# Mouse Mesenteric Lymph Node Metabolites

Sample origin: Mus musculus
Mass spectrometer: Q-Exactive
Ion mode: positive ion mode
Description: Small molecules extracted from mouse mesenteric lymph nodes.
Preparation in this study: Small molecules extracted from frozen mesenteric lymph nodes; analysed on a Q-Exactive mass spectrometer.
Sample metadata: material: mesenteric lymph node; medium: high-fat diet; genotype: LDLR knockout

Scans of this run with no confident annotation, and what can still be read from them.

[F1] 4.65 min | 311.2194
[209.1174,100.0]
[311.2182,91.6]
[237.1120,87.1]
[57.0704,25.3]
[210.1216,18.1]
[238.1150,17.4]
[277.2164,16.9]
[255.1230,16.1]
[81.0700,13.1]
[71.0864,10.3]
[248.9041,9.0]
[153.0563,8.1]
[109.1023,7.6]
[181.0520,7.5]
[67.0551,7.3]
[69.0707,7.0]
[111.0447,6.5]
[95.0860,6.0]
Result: By mass alone: 111.0447 C6H7O2+, 109.1023 C8H13+, 95.0860 C7H11+, 81.0700 C6H9+, 71.0864 C5H11+, 69.0707 C5H9+, 67.0551 C5H7+, 57.0704 C4H9+. No confident formula. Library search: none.

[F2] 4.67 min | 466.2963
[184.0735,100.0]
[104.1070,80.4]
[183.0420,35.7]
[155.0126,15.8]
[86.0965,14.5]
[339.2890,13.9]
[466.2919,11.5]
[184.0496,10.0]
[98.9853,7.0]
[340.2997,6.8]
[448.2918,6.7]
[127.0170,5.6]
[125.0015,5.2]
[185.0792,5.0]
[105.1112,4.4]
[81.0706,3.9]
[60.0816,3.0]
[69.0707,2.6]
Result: Tentative composition C22H45NO7P+. A better scan would help confirm this. Confidence 0.68.

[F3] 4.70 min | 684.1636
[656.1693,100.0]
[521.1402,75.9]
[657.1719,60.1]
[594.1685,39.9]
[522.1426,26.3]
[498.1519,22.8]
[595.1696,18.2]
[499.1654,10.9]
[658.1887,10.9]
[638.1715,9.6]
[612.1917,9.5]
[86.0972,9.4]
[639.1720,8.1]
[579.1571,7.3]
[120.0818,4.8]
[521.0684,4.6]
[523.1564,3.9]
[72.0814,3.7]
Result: Losses from the precursor: CO to 656.1693. By mass alone: 86.0972 C5H12N+. No confident formula. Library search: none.

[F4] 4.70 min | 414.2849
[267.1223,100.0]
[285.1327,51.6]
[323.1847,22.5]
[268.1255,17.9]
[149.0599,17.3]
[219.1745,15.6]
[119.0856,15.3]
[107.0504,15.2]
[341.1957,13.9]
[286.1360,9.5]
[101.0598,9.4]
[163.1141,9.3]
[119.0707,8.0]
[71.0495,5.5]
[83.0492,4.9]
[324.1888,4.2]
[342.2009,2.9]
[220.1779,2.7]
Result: The ion is C22H40NO6+. Much of the strong signal is not assigned to this ion.

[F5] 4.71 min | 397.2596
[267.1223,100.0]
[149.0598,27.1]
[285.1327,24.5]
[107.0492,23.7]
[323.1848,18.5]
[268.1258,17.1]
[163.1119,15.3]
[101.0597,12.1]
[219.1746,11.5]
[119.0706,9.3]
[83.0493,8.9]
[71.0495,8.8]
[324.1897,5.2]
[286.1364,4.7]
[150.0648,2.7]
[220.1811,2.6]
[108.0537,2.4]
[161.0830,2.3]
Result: Peaks explained: 323.1848 C18H27O5+, 285.1327 C14H21O6+, 267.1223 C14H19O5+, 163.1119 C11H15O+, 149.0598 C9H9O2+, 107.0492 C7H7O+. Likely CC(C)(C)c1cc(CCC(=O)OCC(CO)(CO)CO)cc(C(C)(C)C)c1O (C22H36O6, [M+H]+). Likely class: Fatty Acyls. Confidence 0.71.
Candidates for C22H36O6 [M+H]+, with the chance of each: 0.71 CC(C)(C)c1cc(CCC(=O)OCC(CO)(CO)CO)cc(C(C)(C)C)c1O; 0.03 CC(C)(C)c1cc(CCC(=O)C(O)C(CO)(CO)CO)cc(C(C)(C)C)c1O; 0.26 none of these

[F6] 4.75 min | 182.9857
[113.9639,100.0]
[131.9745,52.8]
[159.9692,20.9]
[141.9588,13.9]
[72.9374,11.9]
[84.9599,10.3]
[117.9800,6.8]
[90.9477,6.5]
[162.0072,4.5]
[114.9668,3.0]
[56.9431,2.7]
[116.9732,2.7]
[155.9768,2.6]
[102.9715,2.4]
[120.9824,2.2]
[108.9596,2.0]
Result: Likely inorganic or metal-containing ion. Confidence 0.80.

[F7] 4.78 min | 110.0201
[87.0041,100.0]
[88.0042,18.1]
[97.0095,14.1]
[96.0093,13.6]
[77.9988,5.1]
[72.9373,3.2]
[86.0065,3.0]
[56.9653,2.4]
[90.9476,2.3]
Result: Probably not a sample metabolite as such: magnesium adduct ion, MgC2H4N3O+. A better scan would help confirm this. Confidence 0.89.

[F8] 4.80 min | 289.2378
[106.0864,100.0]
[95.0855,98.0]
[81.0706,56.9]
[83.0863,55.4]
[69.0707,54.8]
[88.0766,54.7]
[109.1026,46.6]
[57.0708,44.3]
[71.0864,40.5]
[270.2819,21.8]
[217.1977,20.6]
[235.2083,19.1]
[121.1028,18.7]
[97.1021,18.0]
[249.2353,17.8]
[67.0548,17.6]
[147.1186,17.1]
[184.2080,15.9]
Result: By mass alone: 97.1021 C7H13+, 88.0766 C4H10NO+, 83.0863 C6H11+, 81.0706 C6H9+, 71.0864 C5H11+, 69.0707 C5H9+, 67.0548 C5H7+, 57.0708 C4H9+. No confident formula. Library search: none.

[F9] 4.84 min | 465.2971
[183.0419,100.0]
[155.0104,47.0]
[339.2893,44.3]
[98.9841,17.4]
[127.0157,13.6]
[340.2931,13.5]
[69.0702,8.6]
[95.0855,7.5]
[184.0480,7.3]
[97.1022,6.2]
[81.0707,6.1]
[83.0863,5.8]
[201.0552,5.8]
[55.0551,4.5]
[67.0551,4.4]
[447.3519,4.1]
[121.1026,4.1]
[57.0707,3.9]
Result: Peaks explained: 339.2893 C21H39O3+, 183.0419 C5H12O5P+, 155.0104 C3H8O5P+, 127.0157 C2H8O4P+, 98.9841 H4O4P+, 69.0702 C5H9+. Tentatively CCCCCCCCC=CCCCCCCCC(=O)OCC(O)COP(=O)(O)OCC or a related isomer (C23H45O7P, [M+H]+). Likely class: Glycerophospholipids. Confidence 0.52.
Candidates for C23H45O7P [M+H]+, with the chance of each: 0.32 CCCCCCCCC=CCCCCCCCC(=O)OCC(O)COP(=O)(O)OCC; 0.10 CCCCCCCCC=CCCCCCCCC(=O)OCC(O)COP(=O)(OC)OC; 0.58 none of these

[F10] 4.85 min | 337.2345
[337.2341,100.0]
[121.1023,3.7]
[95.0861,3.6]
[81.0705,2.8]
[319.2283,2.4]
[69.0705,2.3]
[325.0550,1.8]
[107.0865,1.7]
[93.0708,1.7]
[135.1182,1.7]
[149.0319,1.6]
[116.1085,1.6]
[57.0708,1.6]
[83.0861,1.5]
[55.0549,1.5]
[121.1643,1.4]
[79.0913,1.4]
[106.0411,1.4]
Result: Tentative composition C18H34NaO4+. A better scan would help confirm this. Confidence 0.70.

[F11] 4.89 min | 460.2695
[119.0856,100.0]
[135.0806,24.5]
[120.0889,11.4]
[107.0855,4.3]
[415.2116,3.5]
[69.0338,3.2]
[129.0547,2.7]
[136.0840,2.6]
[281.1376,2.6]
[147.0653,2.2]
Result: By mass alone: 119.0856 C9H11+. No confident formula. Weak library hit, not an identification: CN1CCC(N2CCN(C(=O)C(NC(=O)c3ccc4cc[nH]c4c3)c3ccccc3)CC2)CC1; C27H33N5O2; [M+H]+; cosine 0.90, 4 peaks.

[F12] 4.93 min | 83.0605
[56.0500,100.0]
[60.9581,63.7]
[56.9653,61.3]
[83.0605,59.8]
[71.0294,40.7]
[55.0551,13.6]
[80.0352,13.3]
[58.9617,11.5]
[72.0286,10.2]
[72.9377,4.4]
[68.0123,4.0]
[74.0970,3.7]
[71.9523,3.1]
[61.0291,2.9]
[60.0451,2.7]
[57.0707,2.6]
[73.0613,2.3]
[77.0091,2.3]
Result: Losses from the precursor: HCN to 56.0500. [M+H]+ of C4H6N2; best candidate, uncertain: Fomepizole, Cc1cn[nH]c1. Much of the strong signal is not assigned to this ion.

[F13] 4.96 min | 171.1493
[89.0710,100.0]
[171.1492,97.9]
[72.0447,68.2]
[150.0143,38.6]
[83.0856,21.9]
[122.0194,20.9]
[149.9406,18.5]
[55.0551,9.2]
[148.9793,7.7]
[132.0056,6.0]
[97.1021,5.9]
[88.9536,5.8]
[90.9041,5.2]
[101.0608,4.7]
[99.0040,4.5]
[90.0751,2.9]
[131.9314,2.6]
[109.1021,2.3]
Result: [M+H]+ of C9H18N2O; best candidate, uncertain: 3-Cyclohexyl-1,1-dimethylurea, CN(C)C(=O)NC1CCCCC1. Confidence 0.62.
Candidates for C9H18N2O [M+H]+, with the chance of each: 0.62 3-Cyclohexyl-1,1-dimethylurea, CN(C)C(=O)NC1CCCCC1; 0.38 none of these

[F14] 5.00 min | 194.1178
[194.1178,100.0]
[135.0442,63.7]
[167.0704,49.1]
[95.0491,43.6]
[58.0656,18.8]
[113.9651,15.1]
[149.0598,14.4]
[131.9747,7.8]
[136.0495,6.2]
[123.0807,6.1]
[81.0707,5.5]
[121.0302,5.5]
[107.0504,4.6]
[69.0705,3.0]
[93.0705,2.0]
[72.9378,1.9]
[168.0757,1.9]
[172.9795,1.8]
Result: Losses from the precursor: C2H7N to 149.0598, C3H9N to 135.0442. Ion C11H16NO2+, likely [M+H]+ of C11H15NO2; structure open. Confidence 0.73.

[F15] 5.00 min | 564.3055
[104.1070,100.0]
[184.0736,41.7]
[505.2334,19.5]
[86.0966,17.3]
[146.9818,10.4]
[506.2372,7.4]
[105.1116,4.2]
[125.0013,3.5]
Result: Losses from the precursor: C3H9N to 505.2334. Peaks explained: 505.2334 C25H39NaO7P+, 146.9818 C2H5NaO4P+, 104.1070 C5H14NO+, 86.0966 C5H12N+. A weak lead: LPC 20:5, C28H48NO7P, [M+Na]+. Confidence 0.54.
